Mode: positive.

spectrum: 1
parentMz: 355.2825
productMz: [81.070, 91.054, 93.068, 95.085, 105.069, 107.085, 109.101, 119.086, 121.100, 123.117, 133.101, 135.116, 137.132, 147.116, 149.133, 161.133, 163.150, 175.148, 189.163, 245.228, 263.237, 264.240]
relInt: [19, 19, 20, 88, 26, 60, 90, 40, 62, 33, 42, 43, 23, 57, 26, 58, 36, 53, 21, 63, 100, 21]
annotation: ["C6H9+", "C7H7+", null, "C7H11+", "C8H9+", "C8H11+", "C8H13+", "C9H11+", "C9H13+", "C9H15+", "C10H13+", "C10H15+", "C10H17+", "C11H15+", "C11H17+", null, null, "C13H19+", "C14H21+", null, "C18H31O+ (loss of C3H8O3)", null]
Annotation: Likely formula C21H38O4 ([M+H]+, ion C21H39O4+). Observed at 9.9 min.

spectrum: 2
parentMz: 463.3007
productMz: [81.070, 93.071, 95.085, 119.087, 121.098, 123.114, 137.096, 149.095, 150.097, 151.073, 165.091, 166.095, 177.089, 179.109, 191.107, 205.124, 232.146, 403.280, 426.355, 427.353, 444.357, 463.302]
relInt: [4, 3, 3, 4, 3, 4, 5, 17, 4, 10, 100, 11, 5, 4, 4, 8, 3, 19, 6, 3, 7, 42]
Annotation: Precursor loses C2H4O2 to 403.280. By mass alone: 165.091 C10H13O2+, 137.096 C9H13O+. No formula scored well. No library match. Observed at 10.0 min.

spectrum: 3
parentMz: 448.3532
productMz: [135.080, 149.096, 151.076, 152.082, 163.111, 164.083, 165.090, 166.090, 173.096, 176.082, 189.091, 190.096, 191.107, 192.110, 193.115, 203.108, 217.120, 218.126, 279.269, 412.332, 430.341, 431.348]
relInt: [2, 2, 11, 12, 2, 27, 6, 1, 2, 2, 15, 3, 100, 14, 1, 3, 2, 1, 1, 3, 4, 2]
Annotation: Ranked ion formulas (unconfirmed): C24H51NO4P+ (66% of fragment height); C26H46N3O3+ (76% of fragment height). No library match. Observed at 10.0 min.

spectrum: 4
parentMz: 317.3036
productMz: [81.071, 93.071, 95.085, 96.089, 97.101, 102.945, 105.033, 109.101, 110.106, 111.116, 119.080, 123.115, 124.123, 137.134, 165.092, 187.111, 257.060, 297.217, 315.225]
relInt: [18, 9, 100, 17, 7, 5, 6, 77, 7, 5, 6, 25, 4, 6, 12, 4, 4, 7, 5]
annotation: [null, null, "C7H11+", null, "C7H13+", null, null, "C8H13+", null, "C8H15+", null, null, null, null, null, null, null, null, null]
Annotation: Tentative composition C19H41O3+. This ion alone may not settle the call. Observed at 10.0 min.

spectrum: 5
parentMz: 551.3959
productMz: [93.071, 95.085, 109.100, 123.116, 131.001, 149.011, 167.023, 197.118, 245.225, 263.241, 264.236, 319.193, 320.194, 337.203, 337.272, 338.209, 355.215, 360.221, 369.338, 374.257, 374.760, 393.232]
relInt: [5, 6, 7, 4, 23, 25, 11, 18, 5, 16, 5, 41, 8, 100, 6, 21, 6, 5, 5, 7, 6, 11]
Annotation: By mass alone: 109.100 C8H13+, 95.085 C7H11+. No formula scored well. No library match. Observed at 9.9 min.

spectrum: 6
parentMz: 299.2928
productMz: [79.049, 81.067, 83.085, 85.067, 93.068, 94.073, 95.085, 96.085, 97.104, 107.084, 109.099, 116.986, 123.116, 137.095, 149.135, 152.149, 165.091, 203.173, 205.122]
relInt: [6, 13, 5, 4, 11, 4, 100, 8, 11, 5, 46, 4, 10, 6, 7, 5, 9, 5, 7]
annotation: [null, null, "C6H11+", null, null, null, "C7H11+", null, null, null, null, null, "C9H15+", null, null, null, null, null, null]
Annotation: Tentative composition C19H39O2+. This ion alone may not settle the call. Observed at 9.9 min.

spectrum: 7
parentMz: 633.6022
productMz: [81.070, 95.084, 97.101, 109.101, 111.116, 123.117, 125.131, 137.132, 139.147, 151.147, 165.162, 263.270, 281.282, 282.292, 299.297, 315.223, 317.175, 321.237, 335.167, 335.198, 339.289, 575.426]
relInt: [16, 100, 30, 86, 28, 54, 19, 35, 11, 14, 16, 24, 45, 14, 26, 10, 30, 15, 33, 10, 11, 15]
annotation: ["C6H9+", "C7H11+", "C7H13+", "C8H13+", "C8H15+", "C9H15+", null, "C10H17+", "C10H19+", "C11H19+", null, null, null, null, null, null, null, null, null, null, "C21H39O3+", null]
Annotation: Tentative composition C38H81O6+. This ion alone may not settle the call. Observed at 10.0 min.

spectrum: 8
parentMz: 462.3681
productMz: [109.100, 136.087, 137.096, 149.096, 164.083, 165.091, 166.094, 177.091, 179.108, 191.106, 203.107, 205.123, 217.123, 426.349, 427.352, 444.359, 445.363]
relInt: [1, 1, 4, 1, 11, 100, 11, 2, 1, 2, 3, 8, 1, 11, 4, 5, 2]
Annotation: Precursor loses 2 H2O to 426.349. Ranked ion formulas (unconfirmed): C25H53NO4P+ (76% of fragment height). The first would be C25H52NO4P as [M+H]+. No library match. Observed at 9.9 min.

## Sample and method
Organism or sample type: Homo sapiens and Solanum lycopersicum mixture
MS platform: maXis
Study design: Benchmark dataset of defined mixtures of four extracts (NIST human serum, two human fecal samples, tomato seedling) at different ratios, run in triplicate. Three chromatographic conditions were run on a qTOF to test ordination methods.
Sample: serum percent: 0; material: mixture of human serum (NIST SRM 1950), human fecal extracts and tomato seedling extract; extract: 70/30 methanol/water, SPE Oasis HLB
Title: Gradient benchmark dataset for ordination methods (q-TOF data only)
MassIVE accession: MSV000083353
